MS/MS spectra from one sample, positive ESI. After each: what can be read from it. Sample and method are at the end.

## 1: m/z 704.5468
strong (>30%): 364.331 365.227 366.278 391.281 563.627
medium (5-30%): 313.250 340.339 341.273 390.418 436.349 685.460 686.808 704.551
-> Composition C39H77NO7P+; not identified further. What was isolated is the M+2 isotope of that ion. It comes off at 57.2 min.

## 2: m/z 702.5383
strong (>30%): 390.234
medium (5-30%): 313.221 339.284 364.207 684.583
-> Tentative composition C39H77NO7P+. This scan alone may not settle the call. Some main peaks are unassigned, so the spectrum may be mixed. It comes off at 56.9 min.

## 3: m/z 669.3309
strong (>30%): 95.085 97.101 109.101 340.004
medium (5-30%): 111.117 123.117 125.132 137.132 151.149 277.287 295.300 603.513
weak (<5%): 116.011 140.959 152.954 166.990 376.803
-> By mass alone: 151.149 C11H19+, 137.132 C10H17+, 125.132 C9H17+, 123.117 C9H15+, 111.117 C8H15+, 109.101 C8H13+, 97.101 C7H13+, 95.085 C7H11+. It comes off at 55.9 min.

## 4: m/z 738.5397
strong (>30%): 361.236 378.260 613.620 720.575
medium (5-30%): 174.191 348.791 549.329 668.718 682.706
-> Tentative composition C42H77NO7P+. It comes off at 56.3 min.

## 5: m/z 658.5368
strong (>30%): 313.215 [C21H29O2+] 641.531
medium (5-30%): 293.164 311.279 385.259 623.511
-> Tentative composition C41H72NO5+. This scan alone may not settle the call. Estimated probability 0.78. It comes off at 57.7 min.

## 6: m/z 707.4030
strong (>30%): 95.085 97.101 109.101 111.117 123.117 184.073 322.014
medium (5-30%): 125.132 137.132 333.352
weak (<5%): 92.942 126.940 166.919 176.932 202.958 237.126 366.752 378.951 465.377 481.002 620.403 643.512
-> By mass alone: 137.132 C10H17+, 125.132 C9H17+, 123.117 C9H15+, 111.117 C8H15+, 109.101 C8H13+, 97.101 C7H13+, 95.085 C7H11+. It comes off at 57.8 min.

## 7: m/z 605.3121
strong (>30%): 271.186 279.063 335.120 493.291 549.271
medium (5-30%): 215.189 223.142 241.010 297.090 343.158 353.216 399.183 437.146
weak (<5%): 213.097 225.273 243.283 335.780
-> Composition C33H51O6P2+; not identified further. This scan alone may not settle the call. It comes off at 57.1 min.

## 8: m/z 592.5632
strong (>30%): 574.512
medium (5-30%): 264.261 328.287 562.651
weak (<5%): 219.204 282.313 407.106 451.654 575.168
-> Composition C38H74NO3+; not identified further. This scan alone may not settle the call. Some main peaks are unassigned, so the spectrum may be mixed. It comes off at 57.5 min.

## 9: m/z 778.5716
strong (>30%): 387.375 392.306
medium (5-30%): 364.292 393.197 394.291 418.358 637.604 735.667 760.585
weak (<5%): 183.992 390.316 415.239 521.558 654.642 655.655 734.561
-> Composition C45H81NO7P+; not identified further. Likely class: Glycerophospholipids. This scan alone may not settle the call. Estimated probability 0.98. It comes off at 57.9 min.

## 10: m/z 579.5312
strong (>30%): 95.085 [C7H11+] 97.101 [C7H13+] 109.101 [C8H13+] 123.117 [C9H15+] 579.534 [precursor]
medium (5-30%): 111.117 [C8H15+] 137.132 [C10H17+] 151.148 [C11H19+] 239.236 [C16H31O+] 267.268 [C18H35O+]
weak (<5%): 99.080 125.132 [C9H17+] 165.164 [C12H21+] 221.226 [C16H29+] 249.257
-> Tentative composition C37H71O4+. It comes off at 57.8 min.

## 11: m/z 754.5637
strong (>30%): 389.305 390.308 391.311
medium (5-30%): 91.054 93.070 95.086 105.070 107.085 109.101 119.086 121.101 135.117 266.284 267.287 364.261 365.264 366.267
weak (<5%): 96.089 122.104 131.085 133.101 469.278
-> By mass alone: 135.117 C10H15+, 121.101 C9H13+, 119.086 C9H11+, 109.101 C8H13+, 107.085 C8H11+, 105.070 C8H9+, 95.086 C7H11+, 93.070 C7H9+, 91.054 C7H7+. It comes off at 56.7 min.

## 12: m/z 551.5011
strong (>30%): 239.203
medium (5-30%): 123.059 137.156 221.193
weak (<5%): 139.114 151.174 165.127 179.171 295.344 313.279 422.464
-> Tentative composition C35H67O4+. This scan alone may not settle the call. It comes off at 56.4 min.

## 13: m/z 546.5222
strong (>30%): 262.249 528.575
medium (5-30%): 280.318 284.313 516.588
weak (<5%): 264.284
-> Composition C36H68NO2+; not identified further. This scan alone may not settle the call. Some main peaks are unassigned, so the spectrum may be mixed. It comes off at 56.0 min.

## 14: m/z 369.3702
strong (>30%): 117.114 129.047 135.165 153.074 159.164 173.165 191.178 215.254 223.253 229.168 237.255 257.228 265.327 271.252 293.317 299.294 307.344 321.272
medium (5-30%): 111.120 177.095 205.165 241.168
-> Tentative composition C24H49O2+. This scan alone may not settle the call. Some main peaks are unassigned, so the spectrum may be mixed. It comes off at 57.5 min.

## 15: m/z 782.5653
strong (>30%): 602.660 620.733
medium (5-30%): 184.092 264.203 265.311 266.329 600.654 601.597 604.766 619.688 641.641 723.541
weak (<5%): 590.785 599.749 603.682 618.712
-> Tentative composition C44H81NO8P+. Some main peaks are unassigned, so the spectrum may be mixed. It comes off at 56.5 min.

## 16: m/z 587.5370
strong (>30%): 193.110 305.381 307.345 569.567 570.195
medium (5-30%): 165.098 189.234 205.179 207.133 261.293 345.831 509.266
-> Tentative composition C39H71O3+. This scan alone may not settle the call. Some main peaks are unassigned, so the spectrum may be mixed. It comes off at 57.5 min.

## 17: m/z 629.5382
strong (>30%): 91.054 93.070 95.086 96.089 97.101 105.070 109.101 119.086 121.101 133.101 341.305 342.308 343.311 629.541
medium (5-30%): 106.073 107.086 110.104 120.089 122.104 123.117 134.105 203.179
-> By mass alone: 133.101 C10H13+, 123.117 C9H15+, 121.101 C9H13+, 119.086 C9H11+, 109.101 C8H13+, 107.086 C8H11+, 105.070 C8H9+, 97.101 C7H13+, 95.086 C7H11+, 93.070 C7H9+, 91.054 C7H7+. Commonly read as 91.054 (benzyl or tropylium), though other structures fit. It comes off at 56.2 min.

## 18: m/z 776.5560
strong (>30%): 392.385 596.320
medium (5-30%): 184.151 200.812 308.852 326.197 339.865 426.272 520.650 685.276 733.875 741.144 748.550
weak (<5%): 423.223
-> Composition C45H79NO7P+; not identified further. This scan alone may not settle the call. It comes off at 57.4 min.

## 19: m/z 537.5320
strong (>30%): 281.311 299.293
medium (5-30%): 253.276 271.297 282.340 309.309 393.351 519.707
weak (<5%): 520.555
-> Composition C34H69N2O2+; not identified further. This scan alone may not settle the call. Some main peaks are unassigned, so the spectrum may be mixed. It comes off at 56.9 min.

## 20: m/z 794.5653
strong (>30%): 264.268 [C18H34N+]
medium (5-30%): 184.073 [C5H15NO4P+] 252.268 [C17H34N+] 282.279 [C18H36NO+] 653.548 [C43H73O4+]
weak (<5%): 186.077 616.637
-> Tentative composition C45H81NO8P+. Likely class: Glycerophospholipids. Estimated probability 0.74. It comes off at 57.3 min.

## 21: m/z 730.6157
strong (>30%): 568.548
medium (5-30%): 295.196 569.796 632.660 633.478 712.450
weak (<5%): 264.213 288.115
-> Composition C42H84NO8+; not identified further. This scan alone may not settle the call. It comes off at 56.4 min.

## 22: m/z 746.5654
strong (>30%): 605.566
medium (5-30%): 183.991 [C7H5O4P+•]
weak (<5%): 727.741
-> Probably PC 33:1, C41H80NO8P, as [M+H]+. Estimated probability 0.73. It comes off at 57.9 min.

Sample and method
Sample origin: Mus musculus
Instrument: LTQ Orbitrap Velos
Study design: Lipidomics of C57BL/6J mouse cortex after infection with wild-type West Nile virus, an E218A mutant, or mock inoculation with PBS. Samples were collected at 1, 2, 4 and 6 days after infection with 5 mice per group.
Treatment: mock (PBS)
Time: 6 days
Method: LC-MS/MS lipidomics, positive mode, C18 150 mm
Material: brain cortex
Extract: MPLEx chloroform/methanol, lipid phase
Strain: C57BL/6J
Title: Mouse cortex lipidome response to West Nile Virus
